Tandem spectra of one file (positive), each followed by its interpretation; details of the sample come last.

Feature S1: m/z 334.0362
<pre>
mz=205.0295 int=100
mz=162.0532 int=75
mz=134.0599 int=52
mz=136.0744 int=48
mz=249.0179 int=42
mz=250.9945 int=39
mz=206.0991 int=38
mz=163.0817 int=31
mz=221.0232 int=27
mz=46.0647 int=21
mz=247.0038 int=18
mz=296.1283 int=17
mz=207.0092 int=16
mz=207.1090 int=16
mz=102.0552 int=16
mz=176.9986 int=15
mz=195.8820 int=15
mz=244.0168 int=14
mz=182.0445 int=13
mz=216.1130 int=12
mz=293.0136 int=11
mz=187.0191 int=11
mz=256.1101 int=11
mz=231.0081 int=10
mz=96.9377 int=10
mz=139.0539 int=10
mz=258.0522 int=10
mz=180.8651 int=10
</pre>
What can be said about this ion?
Small ions: 102.0552 C4H8NO2+, 46.0647 C2H8N+. Tentative formulas, best first: C10H17KNO7S+ (78% of fragment height). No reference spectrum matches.

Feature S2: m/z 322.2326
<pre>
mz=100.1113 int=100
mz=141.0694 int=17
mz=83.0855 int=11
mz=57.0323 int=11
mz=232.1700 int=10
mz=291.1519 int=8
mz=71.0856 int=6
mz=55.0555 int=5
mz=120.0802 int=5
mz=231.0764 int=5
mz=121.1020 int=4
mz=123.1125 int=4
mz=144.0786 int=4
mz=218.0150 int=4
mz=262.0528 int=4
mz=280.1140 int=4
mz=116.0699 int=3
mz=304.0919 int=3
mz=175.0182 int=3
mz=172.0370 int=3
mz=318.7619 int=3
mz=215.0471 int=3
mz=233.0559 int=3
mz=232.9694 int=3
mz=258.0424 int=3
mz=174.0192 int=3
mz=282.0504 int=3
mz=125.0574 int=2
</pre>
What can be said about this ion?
Small ions: 120.0802 C8H10N+, 100.1113 C6H14N+, 83.0855 C6H11+, 71.0856 C5H11+, 57.0323 C3H5O+. No confident formula. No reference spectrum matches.

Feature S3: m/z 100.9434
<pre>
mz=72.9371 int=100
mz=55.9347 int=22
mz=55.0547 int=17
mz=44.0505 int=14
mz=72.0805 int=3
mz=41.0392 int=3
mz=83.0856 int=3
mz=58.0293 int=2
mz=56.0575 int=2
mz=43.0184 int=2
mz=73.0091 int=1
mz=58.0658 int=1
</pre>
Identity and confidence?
No confident formula. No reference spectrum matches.

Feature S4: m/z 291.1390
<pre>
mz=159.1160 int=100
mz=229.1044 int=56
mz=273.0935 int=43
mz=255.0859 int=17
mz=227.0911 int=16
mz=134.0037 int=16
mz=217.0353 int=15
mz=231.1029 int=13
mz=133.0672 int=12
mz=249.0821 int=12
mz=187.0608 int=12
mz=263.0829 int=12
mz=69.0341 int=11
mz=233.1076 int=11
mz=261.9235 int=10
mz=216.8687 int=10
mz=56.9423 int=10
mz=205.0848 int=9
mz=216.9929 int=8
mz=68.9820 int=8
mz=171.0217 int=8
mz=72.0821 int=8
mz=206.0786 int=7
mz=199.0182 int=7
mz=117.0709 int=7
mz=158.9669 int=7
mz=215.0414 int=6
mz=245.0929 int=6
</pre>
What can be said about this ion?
Small ions: 117.0709 C9H9+, 69.0341 C4H5O+. No confident formula. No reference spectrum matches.

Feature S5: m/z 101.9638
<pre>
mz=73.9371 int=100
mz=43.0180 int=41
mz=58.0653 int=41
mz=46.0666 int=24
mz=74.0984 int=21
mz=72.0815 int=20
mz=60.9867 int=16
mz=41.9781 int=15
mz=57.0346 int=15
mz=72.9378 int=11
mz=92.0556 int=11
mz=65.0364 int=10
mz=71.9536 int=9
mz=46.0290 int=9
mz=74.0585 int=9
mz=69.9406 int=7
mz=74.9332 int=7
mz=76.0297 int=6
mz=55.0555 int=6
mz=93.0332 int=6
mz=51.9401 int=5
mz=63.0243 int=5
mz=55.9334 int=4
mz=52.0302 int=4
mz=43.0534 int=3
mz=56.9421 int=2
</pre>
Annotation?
No confident formula. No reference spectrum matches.

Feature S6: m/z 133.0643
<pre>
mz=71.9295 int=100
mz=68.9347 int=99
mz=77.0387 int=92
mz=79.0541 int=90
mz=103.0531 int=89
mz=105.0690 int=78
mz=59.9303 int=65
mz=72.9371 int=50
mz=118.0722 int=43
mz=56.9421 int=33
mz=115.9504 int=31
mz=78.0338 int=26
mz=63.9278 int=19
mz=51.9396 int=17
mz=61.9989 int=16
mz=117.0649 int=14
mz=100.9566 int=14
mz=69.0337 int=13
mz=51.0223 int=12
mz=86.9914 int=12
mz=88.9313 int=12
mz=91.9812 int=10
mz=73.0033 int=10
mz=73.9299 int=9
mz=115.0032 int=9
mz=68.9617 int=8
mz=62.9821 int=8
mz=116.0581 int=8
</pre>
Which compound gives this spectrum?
Best ion formula, uncertain: C9H9O+. Some main peaks are unassigned, so the spectrum may be mixed.

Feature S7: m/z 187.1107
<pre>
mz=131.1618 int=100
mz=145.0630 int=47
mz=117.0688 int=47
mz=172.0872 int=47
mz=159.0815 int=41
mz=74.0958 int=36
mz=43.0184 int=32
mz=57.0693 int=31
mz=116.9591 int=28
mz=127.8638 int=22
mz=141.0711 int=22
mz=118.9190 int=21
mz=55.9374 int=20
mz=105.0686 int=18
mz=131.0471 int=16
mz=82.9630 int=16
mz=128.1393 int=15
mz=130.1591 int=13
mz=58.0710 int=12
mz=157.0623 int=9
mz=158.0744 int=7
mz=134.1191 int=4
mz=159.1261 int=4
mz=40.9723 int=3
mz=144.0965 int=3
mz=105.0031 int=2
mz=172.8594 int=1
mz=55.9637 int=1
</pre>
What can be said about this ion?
Mass differences fit C3H6 to 145.0630, C4H8 to 131.0471. Small ions: 57.0693 C4H9+, 43.0184 C2H3O+. No confident formula. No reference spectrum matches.

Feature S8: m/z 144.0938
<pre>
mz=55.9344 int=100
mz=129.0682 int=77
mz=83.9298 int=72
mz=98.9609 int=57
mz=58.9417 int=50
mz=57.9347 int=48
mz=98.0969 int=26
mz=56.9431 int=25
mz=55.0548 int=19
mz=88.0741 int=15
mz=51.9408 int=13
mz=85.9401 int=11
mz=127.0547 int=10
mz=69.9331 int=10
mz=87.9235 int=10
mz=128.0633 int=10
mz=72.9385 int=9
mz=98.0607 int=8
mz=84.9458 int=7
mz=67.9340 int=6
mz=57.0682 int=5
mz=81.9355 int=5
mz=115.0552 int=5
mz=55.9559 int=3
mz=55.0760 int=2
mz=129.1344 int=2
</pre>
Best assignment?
No confident formula. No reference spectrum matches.

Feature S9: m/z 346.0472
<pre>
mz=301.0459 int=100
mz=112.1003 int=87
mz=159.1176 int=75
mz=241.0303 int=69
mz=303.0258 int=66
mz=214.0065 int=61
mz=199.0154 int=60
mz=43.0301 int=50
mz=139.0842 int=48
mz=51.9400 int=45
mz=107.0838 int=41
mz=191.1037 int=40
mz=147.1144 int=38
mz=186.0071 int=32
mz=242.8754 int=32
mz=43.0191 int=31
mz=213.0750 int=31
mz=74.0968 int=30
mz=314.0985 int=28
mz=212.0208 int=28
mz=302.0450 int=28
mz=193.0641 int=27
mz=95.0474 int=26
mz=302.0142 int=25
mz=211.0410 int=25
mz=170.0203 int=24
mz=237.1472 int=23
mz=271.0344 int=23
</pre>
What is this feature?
Small ions: 74.0968 C4H12N+. No confident formula. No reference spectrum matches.

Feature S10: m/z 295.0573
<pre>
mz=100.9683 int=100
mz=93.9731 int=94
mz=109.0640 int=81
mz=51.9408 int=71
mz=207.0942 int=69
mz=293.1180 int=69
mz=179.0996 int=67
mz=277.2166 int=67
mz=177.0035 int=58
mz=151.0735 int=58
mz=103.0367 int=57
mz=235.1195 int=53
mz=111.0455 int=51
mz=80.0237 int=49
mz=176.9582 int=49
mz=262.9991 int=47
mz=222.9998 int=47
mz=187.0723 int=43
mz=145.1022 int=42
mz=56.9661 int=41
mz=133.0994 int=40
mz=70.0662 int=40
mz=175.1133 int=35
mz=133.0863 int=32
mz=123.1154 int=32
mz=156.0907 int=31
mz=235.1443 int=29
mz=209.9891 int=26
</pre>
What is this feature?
Small ions: 133.0863 C6H13O3+, 80.0237 C3H2N3+, 70.0662 C4H8N+. Commonly read as 133.0863 (polyethylene glycol unit), 70.0662 (proline immonium), though other structures fit. No confident formula. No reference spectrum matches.

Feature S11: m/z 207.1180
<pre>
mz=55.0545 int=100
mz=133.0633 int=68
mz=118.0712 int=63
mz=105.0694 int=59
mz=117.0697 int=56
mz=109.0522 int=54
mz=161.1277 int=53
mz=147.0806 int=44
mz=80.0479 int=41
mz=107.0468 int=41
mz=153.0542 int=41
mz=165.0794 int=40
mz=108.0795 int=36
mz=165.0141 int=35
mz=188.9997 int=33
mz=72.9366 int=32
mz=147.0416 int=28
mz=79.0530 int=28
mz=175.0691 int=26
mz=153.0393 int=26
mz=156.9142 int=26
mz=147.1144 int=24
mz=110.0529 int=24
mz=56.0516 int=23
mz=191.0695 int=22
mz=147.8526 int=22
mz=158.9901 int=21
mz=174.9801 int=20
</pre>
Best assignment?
Small ions: 117.0697 C9H9+, 105.0694 C8H9+, 55.0545 C4H7+. No confident formula. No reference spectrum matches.

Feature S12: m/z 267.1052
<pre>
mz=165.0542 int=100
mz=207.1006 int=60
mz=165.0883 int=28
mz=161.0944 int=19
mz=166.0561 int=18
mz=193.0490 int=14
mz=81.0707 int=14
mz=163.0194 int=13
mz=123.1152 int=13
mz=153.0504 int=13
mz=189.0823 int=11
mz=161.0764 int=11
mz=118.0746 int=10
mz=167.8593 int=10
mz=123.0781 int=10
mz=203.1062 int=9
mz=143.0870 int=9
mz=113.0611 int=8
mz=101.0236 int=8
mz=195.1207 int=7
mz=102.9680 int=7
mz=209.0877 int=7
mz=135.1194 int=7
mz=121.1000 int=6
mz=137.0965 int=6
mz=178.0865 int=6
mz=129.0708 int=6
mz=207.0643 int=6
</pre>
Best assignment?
Small ions: 137.0965 C9H13O+, 129.0708 C10H9+, 101.0236 C4H5O3+, 81.0707 C6H9+. No confident formula. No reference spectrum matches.

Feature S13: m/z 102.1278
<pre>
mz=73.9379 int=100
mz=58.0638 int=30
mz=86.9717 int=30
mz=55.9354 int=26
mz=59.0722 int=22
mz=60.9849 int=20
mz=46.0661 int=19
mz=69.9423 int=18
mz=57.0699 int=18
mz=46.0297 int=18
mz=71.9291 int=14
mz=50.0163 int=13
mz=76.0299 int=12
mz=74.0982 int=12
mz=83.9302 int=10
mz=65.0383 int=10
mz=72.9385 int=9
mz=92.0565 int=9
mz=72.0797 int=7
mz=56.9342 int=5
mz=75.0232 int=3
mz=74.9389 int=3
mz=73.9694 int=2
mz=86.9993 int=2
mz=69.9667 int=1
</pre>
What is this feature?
Ion C6H16N+, likely [M+H]+ of C6H15N; structure open. Some main peaks are unassigned, so the spectrum may be mixed.

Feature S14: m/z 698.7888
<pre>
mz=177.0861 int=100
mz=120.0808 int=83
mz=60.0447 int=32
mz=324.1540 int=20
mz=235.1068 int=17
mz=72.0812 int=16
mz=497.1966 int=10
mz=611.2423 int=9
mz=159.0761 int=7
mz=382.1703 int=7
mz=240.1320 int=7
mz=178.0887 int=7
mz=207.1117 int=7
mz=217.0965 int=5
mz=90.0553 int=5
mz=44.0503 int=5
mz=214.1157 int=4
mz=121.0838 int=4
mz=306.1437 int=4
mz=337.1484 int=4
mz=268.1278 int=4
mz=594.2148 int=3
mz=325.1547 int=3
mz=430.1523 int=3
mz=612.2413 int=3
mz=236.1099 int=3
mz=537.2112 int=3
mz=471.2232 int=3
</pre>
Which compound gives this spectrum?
Small ions: 120.0808 C8H10N+, 72.0812 C4H10N+, 60.0447 C2H6NO+. Commonly read as 120.0808 (phenylalanine immonium), though other structures fit. No confident formula. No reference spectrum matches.

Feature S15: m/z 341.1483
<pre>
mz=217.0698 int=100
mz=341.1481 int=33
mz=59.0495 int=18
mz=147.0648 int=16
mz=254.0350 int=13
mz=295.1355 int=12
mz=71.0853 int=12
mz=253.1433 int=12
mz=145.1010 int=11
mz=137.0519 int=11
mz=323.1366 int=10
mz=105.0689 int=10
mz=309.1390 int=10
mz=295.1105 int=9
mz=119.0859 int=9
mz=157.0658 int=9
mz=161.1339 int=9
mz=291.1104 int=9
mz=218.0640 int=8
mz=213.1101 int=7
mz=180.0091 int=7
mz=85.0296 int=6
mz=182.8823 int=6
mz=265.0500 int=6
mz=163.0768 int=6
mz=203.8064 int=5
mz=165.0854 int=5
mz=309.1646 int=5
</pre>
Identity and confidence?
Mass differences fit H2O to 323.1366. Small ions: 145.1010 C11H13+, 119.0859 C9H11+, 71.0853 C5H11+, 59.0495 C3H7O+. No confident formula. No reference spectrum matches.

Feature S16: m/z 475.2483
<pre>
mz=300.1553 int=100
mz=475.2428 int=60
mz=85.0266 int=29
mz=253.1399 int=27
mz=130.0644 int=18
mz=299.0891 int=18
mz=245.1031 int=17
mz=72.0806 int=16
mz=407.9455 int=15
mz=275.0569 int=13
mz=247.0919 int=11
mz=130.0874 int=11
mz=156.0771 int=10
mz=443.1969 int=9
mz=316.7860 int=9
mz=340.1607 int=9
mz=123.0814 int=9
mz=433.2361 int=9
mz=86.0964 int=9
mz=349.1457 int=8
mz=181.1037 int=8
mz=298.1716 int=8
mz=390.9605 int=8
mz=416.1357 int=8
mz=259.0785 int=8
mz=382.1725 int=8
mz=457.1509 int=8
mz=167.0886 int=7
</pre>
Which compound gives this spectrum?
Small ions: 130.0644 C9H8N+, 123.0814 C8H11O+, 86.0964 C5H12N+, 72.0806 C4H10N+. Commonly read as 130.0644 (indole methylene), though other structures fit. No confident formula. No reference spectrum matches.

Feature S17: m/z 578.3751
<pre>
mz=103.0756 int=100 [C5H11O2+]
mz=89.0598 int=82 [C4H9O2+]
mz=45.0339 int=63 [C2H5O+]
mz=133.0858 int=47 [C6H13O3+]
mz=147.1006 int=28 [C7H15O3+]
mz=292.0327 int=28
mz=86.0955 int=24
mz=59.0486 int=23 [C3H7O+]
mz=561.3377 int=18
mz=342.1454 int=16
mz=291.0304 int=15
mz=193.9937 int=13 [C4H4NO8+]
mz=442.9872 int=13
mz=123.0434 int=13 [C7H7O2+]
mz=293.0313 int=13
mz=578.3769 int=12 [C25H56NO13+ (precursor)]
mz=341.1032 int=12
mz=201.0462 int=10
mz=84.0821 int=9
mz=247.1252 int=9
mz=169.0966 int=8
mz=366.2119 int=8
mz=70.0286 int=8
mz=323.1566 int=8
mz=120.0779 int=7
mz=480.2735 int=7
mz=561.2254 int=7
mz=404.1991 int=7
</pre>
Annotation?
Best ion formula, uncertain: C25H56NO13+.

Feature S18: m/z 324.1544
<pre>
mz=120.0804 int=100 [C8H10N+]
mz=177.0851 int=26
mz=193.1384 int=11
mz=60.0458 int=9
mz=220.9753 int=9
mz=123.0813 int=8 [C8H11O+]
mz=279.1335 int=8 [C14H19N2O4+ loss of CH3NO]
mz=188.1434 int=7 [C13H18N+ loss of C2H4N2O5]
mz=236.1297 int=6
mz=158.0909 int=6
mz=202.0141 int=6
mz=114.1274 int=6 [C7H16N+]
mz=234.8092 int=5
mz=149.0073 int=5
mz=212.0383 int=5
mz=88.1100 int=4
mz=88.0548 int=4
mz=265.0511 int=4
mz=207.1062 int=4
mz=235.9709 int=4
mz=208.9418 int=4
mz=59.0482 int=4
mz=175.0706 int=3
mz=281.9763 int=3
mz=221.0023 int=3
mz=210.1401 int=3
mz=217.9195 int=3
mz=235.1019 int=3
</pre>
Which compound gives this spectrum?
[M+H]+ of C15H21N3O5; probably Phe-Ala-Ser, CC(NC(=O)C(N)Cc1ccccc1)C(=O)NC(CO)C(=O)O or a near isomer.
Ranked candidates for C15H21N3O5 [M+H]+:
Phe-Ser-Ala, CC(NC(=O)C(CO)NC(=O)C(N)Cc1ccccc1)C(=O)O: 29%
Phe-Ala-Ser, CC(NC(=O)C(N)Cc1ccccc1)C(=O)NC(CO)C(=O)O: 17%
Ser-Phe-Ala, CC(NC(=O)C(Cc1ccccc1)NC(=O)C(N)CO)C(=O)O: 4%
not listed: 50%

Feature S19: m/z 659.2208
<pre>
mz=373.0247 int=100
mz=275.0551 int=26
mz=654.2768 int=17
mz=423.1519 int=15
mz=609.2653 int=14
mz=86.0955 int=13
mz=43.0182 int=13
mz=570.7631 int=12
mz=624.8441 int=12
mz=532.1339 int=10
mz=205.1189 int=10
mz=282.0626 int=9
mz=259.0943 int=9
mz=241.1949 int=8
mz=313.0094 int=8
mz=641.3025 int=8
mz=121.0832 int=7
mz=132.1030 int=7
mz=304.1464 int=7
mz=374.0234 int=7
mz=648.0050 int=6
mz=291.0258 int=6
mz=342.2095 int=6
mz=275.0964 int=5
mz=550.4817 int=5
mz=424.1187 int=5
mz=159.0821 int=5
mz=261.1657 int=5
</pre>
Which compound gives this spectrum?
Small ions: 86.0955 C5H12N+, 43.0182 C2H3O+. No confident formula. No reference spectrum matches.

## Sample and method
Species: Homo sapiens
Mass spectrometer: 6545 Q-TOF LC/MS
Data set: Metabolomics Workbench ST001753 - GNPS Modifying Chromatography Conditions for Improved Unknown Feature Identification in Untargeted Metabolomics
